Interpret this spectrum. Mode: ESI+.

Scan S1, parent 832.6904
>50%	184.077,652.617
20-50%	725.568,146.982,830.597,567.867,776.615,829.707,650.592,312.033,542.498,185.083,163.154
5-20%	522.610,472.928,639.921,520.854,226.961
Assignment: Neutral losses: C6H12O6 to 652.617. Fragments with one fitting formula: 163.154 C6H19N4O+. No formula scored well. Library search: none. Eluted at 778 s.

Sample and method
Sample origin: Actinomyces bovis
Instrument: maXis
Preparation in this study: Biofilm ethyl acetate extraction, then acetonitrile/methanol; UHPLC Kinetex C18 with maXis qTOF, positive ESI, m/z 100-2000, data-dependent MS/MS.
Run details: material: biofilm extract
Dataset: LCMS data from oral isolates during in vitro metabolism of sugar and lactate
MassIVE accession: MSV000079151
